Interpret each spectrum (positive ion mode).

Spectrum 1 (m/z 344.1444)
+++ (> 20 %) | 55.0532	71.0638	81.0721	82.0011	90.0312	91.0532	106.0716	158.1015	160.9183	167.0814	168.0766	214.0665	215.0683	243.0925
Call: Best ion formula, uncertain: C19H22NO5+. A better scan would help confirm this. Some main peaks are unassigned, so the spectrum may be mixed. Retention time: 80 s.

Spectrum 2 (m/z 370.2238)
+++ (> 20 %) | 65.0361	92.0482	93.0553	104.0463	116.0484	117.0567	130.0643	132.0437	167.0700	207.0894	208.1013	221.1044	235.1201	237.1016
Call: Best ion formula, uncertain: C19H32NO6+. The call may need more than this one scan. Estimated probability 0.59. Retention time: 88 s.
Peak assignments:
  m/z 93.0553 C3H9O3+
  m/z 167.0700 C9H11O3+

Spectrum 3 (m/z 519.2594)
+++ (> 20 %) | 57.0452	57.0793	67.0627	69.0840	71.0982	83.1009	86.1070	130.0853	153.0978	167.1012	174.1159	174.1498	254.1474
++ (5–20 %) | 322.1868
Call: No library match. No confident formula. Fragments with one fitting formula: 174.1498 C9H20NO2+, 57.0452 C2H5N2+. Retention time: 150 s.

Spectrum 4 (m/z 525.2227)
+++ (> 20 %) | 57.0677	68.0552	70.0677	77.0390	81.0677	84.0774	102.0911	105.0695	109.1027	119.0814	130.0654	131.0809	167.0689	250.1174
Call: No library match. No confident formula. Fragments with one fitting formula: 130.0654 C9H8N+, 77.0390 C6H5+. Retention time: 162 s.

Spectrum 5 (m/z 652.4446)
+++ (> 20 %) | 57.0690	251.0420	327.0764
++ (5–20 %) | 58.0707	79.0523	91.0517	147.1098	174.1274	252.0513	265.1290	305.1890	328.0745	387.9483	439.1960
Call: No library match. No confident formula. Fragments with one fitting formula: 57.0690 C4H9+. Retention time: 207 s.

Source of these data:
Organism: Antarctic bacteria
Acquired on: Agilent QTOF
Preparation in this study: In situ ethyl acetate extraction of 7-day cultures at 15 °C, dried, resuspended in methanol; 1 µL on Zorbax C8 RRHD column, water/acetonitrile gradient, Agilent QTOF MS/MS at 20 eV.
Medium: CGA
Data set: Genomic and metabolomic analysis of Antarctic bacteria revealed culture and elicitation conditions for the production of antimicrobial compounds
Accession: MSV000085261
